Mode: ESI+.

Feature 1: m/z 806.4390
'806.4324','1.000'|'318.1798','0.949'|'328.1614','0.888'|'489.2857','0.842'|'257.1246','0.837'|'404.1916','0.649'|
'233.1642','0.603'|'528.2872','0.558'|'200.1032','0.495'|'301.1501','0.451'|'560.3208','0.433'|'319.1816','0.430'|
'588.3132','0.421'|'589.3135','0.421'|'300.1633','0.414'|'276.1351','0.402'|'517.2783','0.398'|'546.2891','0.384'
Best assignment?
Best ion formula, uncertain: C37H60N9O11+. This scan alone may not settle the call. Estimated probability 0.67. tR 3.9 min.
Peak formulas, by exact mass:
m/z 200.1032 C8H14N3O3+
m/z 233.1642 C14H21N2O+
m/z 806.4324 C37H60N9O11+ (precursor)

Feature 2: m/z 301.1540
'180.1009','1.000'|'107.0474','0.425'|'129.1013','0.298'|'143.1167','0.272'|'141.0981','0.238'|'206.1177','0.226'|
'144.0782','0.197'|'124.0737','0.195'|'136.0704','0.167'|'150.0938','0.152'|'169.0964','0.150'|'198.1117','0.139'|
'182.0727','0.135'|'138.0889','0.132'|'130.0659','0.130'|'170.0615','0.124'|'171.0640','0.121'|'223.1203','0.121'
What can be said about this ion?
Best ion formula, uncertain: C17H21N2O3+. This scan alone may not settle the call. Estimated probability 0.70. tR 3.7 min.
Peak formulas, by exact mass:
m/z 107.0474 C7H7O+
m/z 124.0737 C7H10NO+
m/z 129.1013 C6H13N2O+
m/z 130.0659 C9H8N+
m/z 143.1167 C7H15N2O+
m/z 169.0964 C8H13N2O2+
m/z 170.0615 C11H8NO+
m/z 180.1009 C10H14NO2+
m/z 198.1117 C10H16NO3+
m/z 206.1177 C12H16NO2+

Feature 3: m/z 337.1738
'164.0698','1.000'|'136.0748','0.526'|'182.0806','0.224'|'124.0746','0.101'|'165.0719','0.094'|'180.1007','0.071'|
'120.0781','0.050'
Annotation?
Best ion formula, uncertain: C17H25N2O5+. Another ion of the same compound would help confirm this. Estimated probability 0.61. tR 4.2 min.
Peak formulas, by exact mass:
m/z 124.0746 C7H10NO+
m/z 136.0748 C8H10NO+
m/z 164.0698 C9H10NO2+
m/z 180.1007 C10H14NO2+
m/z 182.0806 C9H12NO3+

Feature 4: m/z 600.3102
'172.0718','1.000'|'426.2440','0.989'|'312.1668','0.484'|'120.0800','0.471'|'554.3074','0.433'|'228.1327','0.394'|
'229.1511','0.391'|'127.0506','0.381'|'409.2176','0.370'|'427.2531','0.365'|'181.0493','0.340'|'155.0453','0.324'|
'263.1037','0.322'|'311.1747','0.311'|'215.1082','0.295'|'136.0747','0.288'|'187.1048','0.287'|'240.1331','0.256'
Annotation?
No annotation. tR 4.0 min.

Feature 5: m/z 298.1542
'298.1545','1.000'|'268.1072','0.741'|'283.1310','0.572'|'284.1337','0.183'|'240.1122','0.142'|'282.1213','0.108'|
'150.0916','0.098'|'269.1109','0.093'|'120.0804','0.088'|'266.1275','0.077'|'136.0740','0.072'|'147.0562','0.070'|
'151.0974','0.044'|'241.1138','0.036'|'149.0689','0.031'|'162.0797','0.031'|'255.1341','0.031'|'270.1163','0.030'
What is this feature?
[M+H]+ of C17H19N3O2; best candidate, uncertain: COc1ccc2nc(Cc3ncc(C)c(OC)c3C)[nH]c2c1. Estimated probability 0.51. tR 4.0 min.
Peak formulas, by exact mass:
m/z 120.0804 C8H10N+
m/z 136.0740 C8H10NO+
m/z 147.0562 C8H7N2O+
m/z 149.0689 C8H9N2O+
m/z 150.0916 C9H12NO+
m/z 240.1122 C14H14N3O+
m/z 266.1275 C16H16N3O+
m/z 268.1072 C15H14N3O2+
m/z 282.1213 C16H16N3O2+
m/z 298.1545 C17H20N3O2+ (precursor)
Ranked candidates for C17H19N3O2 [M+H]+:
51% COc1ccc2nc(Cc3ncc(C)c(OC)c3C)[nH]c2c1
16% C=C1C(C)=C(OC)C(C)=CN1c1nc2ccc(OC)cc2[nH]1
4% COc1ccc2c(c1)=NC(C)(c1ncc(C)c(OC)c1C)N=2
29% not listed

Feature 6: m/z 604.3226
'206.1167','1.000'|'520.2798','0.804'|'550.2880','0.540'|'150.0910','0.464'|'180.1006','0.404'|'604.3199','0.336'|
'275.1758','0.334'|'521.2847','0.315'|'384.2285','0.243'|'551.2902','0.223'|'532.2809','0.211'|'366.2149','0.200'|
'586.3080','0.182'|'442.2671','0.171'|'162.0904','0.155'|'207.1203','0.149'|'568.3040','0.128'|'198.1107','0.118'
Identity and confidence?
Neutral losses: H2O to 586.3080, 3 H2O to 550.2880, C6H10O5 to 442.2671. tR 3.6 min.

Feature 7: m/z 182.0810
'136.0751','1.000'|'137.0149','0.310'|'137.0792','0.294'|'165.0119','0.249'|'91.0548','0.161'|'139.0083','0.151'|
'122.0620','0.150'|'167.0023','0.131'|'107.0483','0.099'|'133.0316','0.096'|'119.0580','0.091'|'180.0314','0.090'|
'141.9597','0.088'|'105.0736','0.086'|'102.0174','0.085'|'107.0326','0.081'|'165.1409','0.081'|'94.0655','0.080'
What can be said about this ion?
Likely formula C9H11NO3 ([M+H]+, ion C9H12NO3+). Some main peaks are unassigned, so the spectrum may be mixed. tR 3.7 min.

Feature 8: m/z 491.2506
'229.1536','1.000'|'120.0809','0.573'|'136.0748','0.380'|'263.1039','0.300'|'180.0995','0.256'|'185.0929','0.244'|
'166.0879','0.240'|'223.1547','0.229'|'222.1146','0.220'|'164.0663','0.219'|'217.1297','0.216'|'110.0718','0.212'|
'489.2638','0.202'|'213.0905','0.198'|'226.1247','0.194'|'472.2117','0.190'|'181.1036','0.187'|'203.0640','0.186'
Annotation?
Best ion formula, uncertain: C24H35N4O7+. The call may need more than this one scan. Estimated probability 0.54. tR 4.1 min.
Peak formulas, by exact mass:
m/z 110.0718 C5H8N3+
m/z 120.0809 C8H10N+
m/z 136.0748 C8H10NO+
m/z 164.0663 C4H10N3O4+
m/z 166.0879 C9H12NO2+
m/z 185.0929 C8H13N2O3+
m/z 213.0905 C14H13O2+
m/z 217.1297 C8H17N4O3+
m/z 226.1247 C15H16NO+
m/z 229.1536 C11H21N2O3+
Ranked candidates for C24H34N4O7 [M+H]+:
7% CCC(C)C(NC(=O)C1CCCN1C(=O)C(Cc1ccccc1)NC(=O)C(N)CC(=O)O)C(=O)O (in silico)
3% CC(C)CC(NC(=O)C1CCCN1C(=O)C(Cc1ccccc1)NC(=O)C(N)CC(=O)O)C(=O)O (in silico)
90% not listed

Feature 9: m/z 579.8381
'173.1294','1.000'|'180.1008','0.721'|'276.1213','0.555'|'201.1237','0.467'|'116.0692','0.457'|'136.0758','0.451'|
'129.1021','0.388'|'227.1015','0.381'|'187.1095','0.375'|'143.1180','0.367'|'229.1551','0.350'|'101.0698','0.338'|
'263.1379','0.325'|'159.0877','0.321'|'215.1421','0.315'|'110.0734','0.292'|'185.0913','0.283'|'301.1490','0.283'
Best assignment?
Low-mass fragments fit 116.0692 C5H10NO2+, 101.0698 C4H9N2O+. tR 4.1 min.

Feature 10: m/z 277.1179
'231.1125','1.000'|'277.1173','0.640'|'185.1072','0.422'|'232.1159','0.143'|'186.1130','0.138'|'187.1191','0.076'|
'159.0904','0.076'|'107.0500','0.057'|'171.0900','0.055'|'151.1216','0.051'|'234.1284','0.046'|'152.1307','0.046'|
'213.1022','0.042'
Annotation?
Likely formula C14H16N2O4 ([M+H]+, ion C14H17N2O4+). Estimated probability 0.79. tR 3.3 min.
Peak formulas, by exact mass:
m/z 107.0500 C7H7O+
m/z 159.0904 C10H11N2+
m/z 171.0900 C11H11N2+
m/z 185.1072 C12H13N2+
m/z 213.1022 C13H13N2O+
m/z 231.1125 C13H15N2O2+
m/z 277.1173 C14H17N2O4+ (precursor)

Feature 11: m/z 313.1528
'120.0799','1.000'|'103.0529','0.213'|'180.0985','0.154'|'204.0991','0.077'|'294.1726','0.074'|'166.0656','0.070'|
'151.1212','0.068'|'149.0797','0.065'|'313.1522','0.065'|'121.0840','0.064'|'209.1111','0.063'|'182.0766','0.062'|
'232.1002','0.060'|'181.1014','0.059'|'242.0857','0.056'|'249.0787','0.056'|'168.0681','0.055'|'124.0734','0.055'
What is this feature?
Likely formula C18H20N2O3 ([M+H]+, ion C18H21N2O3+). This scan alone may not settle the call. Estimated probability 0.87. tR 3.8 min.
Peak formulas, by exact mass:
m/z 103.0529 C8H7+
m/z 120.0799 C8H10N+
m/z 151.1212 C9H15N2+
m/z 166.0656 C12H8N+
m/z 204.0991 C12H14NO2+
m/z 313.1522 C18H21N2O3+ (precursor)
Ranked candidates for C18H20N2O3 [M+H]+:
30% Phe-Phe, NC(Cc1ccccc1)C(=O)NC(Cc1ccccc1)C(=O)O
3% Cc1ccc(NC(=O)NC(Cc2ccccc2)C(=O)O)cc1C
67% not listed

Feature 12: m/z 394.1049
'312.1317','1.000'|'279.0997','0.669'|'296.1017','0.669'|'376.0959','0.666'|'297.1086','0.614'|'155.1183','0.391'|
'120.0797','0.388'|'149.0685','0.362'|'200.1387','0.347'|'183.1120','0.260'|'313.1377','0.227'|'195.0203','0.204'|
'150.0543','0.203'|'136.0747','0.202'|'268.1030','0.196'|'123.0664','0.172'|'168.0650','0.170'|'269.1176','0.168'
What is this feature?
Formula candidates: C18H18F2N3O3S+, score 0.50. tR 3.8 min.

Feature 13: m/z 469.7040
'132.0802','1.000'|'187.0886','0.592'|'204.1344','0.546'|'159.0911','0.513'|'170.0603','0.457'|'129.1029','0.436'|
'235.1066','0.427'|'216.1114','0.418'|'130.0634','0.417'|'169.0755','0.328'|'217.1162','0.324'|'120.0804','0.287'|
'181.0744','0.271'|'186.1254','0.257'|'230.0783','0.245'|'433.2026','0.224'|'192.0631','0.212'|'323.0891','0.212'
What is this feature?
No annotation. tR 3.6 min.

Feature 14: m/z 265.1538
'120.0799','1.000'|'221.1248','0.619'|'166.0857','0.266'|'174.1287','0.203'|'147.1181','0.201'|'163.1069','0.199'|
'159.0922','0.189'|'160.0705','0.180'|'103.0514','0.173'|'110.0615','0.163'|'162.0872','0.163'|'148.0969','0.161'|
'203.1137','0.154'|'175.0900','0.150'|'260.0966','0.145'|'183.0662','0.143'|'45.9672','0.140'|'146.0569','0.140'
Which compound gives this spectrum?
Likely formula C14H20N2O3 ([M+H]+, ion C14H21N2O3+). This scan alone may not settle the call. Estimated probability 0.77. tR 3.7 min.
Peak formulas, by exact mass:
m/z 103.0514 C3H7N2O2+
m/z 110.0615 C6H8NO+
m/z 120.0799 C8H10N+
m/z 147.1181 C11H15+
m/z 148.0969 C6H14NO3+
m/z 159.0922 C10H11N2+
m/z 163.1069 C6H15N2O3+
m/z 166.0857 C9H12NO2+
m/z 174.1287 C12H16N+
Ranked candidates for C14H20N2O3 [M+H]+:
16% 2-(5-aminopentanoylamino)-3-phenylpropanoic acid, NCCCCC(=O)NC(Cc1ccccc1)C(=O)O
84% not listed

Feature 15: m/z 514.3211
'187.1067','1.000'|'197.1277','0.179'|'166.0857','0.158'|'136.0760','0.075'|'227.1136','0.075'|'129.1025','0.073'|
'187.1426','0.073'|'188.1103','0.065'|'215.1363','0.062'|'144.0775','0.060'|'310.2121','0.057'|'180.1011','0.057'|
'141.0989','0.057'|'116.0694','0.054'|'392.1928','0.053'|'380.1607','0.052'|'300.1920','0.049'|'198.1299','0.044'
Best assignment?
Best ion formula, uncertain: C24H44N5O7+. This scan alone may not settle the call. Estimated probability 0.76. tR 3.8 min.
Peak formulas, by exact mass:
m/z 116.0694 C5H10NO2+
m/z 129.1025 C6H13N2O+
m/z 136.0760 C8H10NO+
m/z 144.0775 C5H10N3O2+
m/z 166.0857 C9H12NO2+
m/z 180.1011 C10H14NO2+
m/z 187.1067 C8H15N2O3+
m/z 187.1426 C9H19N2O2+
m/z 197.1277 C10H17N2O2+
m/z 300.1920 C14H26N3O4+
m/z 310.2121 C16H28N3O3+

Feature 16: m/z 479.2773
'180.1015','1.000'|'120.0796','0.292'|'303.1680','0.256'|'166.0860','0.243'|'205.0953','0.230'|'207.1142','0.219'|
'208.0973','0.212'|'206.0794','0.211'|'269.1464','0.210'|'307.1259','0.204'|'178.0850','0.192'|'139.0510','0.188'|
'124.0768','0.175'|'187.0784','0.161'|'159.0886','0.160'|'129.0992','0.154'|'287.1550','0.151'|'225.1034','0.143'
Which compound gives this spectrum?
Not annotated. tR 4.4 min.

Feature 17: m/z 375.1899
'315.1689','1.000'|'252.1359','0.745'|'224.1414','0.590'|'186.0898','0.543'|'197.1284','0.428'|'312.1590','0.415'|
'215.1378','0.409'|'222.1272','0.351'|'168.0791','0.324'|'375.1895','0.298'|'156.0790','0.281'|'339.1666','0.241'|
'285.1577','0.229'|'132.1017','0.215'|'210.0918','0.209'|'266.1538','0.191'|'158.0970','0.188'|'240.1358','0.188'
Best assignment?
Neutral losses: 2 H2O to 339.1666, C2H4O2 to 315.1689. tR 3.5 min.

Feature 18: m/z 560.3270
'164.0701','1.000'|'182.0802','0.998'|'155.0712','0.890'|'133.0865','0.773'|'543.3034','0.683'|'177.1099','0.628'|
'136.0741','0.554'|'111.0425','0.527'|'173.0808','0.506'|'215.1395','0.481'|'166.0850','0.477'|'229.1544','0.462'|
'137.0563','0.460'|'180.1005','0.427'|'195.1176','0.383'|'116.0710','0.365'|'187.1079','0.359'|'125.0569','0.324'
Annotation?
Best ion formula, uncertain: C24H50NO13+. This scan alone may not settle the call. Estimated probability 0.78. tR 3.8 min.
Peak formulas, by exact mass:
m/z 111.0425 C6H7O2+
m/z 133.0865 C6H13O3+
m/z 155.0712 C8H11O3+
m/z 164.0701 C9H10NO2+
m/z 166.0850 C9H12NO2+
m/z 173.0808 C8H13O4+
m/z 177.1099 C8H17O4+
m/z 180.1005 C10H14NO2+
m/z 182.0802 C9H12NO3+
m/z 195.1176 C15H15+
m/z 543.3034 C24H47O13+

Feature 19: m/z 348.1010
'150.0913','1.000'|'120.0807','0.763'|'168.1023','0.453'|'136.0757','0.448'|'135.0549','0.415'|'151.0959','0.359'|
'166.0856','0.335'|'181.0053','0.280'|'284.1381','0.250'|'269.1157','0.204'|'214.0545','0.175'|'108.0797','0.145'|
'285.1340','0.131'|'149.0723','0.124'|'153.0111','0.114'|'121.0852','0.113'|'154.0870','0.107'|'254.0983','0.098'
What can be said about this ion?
[M+H]+ of C16H17N3O4S; best candidate, uncertain: COc1c(C)cnc(CS(=O)(=O)c2nc3ccc(O)cc3[nH]2)c1C. Likely class: Benzimidazoles. Estimated probability 0.52. tR 3.7 min.
Peak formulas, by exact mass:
m/z 108.0797 C7H10N+
m/z 120.0807 C8H10N+
m/z 135.0549 C7H7N2O+
m/z 136.0757 C8H10NO+
m/z 150.0913 C9H12NO+
m/z 153.0111 C6H5N2OS+
m/z 154.0870 C8H12NO2+
m/z 166.0856 C9H12NO2+
m/z 168.1023 C9H14NO2+
m/z 181.0053 C7H5N2O2S+
m/z 214.0545 C9H12NO3S+
m/z 284.1381 C16H18N3O2+
Ranked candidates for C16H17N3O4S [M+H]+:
52% COc1c(C)cnc(CS(=O)(=O)c2nc3ccc(O)cc3[nH]2)c1C
48% not listed

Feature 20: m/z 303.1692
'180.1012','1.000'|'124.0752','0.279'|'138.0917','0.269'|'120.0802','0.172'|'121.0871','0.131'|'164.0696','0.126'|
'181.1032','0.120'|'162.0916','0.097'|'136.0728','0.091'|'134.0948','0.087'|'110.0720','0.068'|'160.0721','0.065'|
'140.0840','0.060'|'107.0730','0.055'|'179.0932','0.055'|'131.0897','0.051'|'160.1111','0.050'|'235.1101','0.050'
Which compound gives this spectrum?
Likely formula C17H22N2O3 ([M+H]+, ion C17H23N2O3+). This scan alone may not settle the call. Estimated probability 0.73. tR 4.0 min.
Peak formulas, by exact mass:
m/z 120.0802 C8H10N+
m/z 121.0871 C5H13O3+
m/z 124.0752 C7H10NO+
m/z 134.0948 C9H12N+
m/z 138.0917 C8H12NO+
m/z 160.1111 C11H14N+
m/z 162.0916 C10H12NO+
m/z 164.0696 C9H10NO2+
m/z 180.1012 C10H14NO2+

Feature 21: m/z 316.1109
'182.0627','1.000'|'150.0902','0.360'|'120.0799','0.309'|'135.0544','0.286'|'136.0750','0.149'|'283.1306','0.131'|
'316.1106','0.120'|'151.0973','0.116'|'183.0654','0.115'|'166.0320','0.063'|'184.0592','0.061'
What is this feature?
Likely 5-O-Desmethyl Omeprazole Sulfide, COc1c(C)cnc(CSc2nc3ccc(O)cc3[nH]2)c1C (C16H17N3O2S, [M+H]+). Likely class: Benzimidazoles. Estimated probability 0.76. tR 3.6 min.
Peak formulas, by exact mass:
m/z 120.0799 C8H10N+
m/z 135.0544 C7H7N2O+ from *c1nc2ccc(O)cc2[nH]1
m/z 136.0750 C8H10NO+ from *c1ncc(C)c(OC)c1C
m/z 150.0902 C9H12NO+ from *Cc1ncc(C)c(OC)c1C
m/z 166.0320 C8H8NOS+
m/z 182.0627 C9H12NOS+ from *SCc1ncc(C)c(OC)c1C
m/z 316.1106 C16H18N3O2S+ (precursor)
Ranked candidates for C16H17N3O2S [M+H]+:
76% 5-O-Desmethyl Omeprazole Sulfide, COc1c(C)cnc(CSc2nc3ccc(O)cc3[nH]2)c1C
24% not listed

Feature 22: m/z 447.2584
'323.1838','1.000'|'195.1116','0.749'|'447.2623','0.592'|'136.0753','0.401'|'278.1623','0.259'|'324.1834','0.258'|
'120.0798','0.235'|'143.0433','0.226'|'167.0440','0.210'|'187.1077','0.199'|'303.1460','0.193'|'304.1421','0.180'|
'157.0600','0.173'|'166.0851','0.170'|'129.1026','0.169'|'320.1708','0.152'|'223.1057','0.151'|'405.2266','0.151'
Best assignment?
Low-mass fragments fit 143.0433 C5H7N2O3+. tR 3.5 min.

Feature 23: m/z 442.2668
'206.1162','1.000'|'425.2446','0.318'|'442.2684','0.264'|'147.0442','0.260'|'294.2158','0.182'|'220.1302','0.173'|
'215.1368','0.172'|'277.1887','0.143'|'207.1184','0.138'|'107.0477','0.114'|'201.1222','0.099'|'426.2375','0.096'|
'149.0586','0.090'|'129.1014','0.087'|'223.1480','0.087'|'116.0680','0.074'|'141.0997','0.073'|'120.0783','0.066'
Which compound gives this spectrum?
Best ion formula, uncertain: C25H36N3O4+. This scan alone may not settle the call. Estimated probability 0.81. tR 3.9 min.
Peak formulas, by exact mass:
m/z 129.1014 C6H13N2O+
m/z 147.0442 C9H7O2+
m/z 149.0586 C9H9O2+
m/z 201.1222 C9H17N2O3+
m/z 206.1162 C12H16NO2+
m/z 215.1368 C10H19N2O3+
m/z 223.1480 C17H19+
m/z 277.1887 C16H25N2O2+
m/z 294.2158 C16H28N3O2+
m/z 425.2446 C25H33N2O4+
m/z 426.2375 C24H32N3O4+
m/z 442.2684 C25H36N3O4+ (precursor)
Ranked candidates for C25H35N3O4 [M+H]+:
8% NCCCCN(CCCNC(=O)CCc1ccc(O)cc1)C(=O)CCc1ccc(O)cc1 (in silico)
3% O=C(CCc1ccc(O)cc1)NCCCCNCCCNC(=O)CCc1ccc(O)cc1 (in silico)
89% not listed

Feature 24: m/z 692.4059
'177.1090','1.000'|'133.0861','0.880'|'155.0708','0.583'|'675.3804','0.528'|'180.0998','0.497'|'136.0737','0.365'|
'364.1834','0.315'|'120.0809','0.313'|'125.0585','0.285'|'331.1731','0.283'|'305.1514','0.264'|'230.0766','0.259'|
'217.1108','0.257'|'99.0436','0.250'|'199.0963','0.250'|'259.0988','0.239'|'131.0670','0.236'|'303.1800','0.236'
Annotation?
Best ion formula, uncertain: C30H62NO16+. Another ion of the same compound would help confirm this. Estimated probability 0.62. tR 4.2 min.
Peak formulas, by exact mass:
m/z 99.0436 C5H7O2+
m/z 125.0585 C7H9O2+
m/z 133.0861 C6H13O3+
m/z 155.0708 C8H11O3+
m/z 180.0998 C10H14NO2+
m/z 199.0963 C10H15O4+
m/z 303.1800 C15H27O6+
m/z 305.1514 C21H21O2+
m/z 331.1731 C16H27O7+
m/z 675.3804 C30H59O16+

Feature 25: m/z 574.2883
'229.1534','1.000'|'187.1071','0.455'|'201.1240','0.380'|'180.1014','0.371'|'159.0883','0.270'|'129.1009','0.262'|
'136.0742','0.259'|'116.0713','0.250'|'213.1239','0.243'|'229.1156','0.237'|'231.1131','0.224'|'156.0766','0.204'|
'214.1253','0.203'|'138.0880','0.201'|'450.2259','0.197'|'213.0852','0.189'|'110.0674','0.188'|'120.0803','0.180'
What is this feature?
Low-mass fragments fit 116.0713 C5H10NO2+. tR 4.1 min.

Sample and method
Organisms in the study include: Homo sapiens, Rattus norvegicus
Instrument: maXis
Preparation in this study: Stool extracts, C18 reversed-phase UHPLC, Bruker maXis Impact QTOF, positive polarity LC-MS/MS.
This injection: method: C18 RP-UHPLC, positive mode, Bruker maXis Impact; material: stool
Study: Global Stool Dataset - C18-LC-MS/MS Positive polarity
Keywords: Stool
Repository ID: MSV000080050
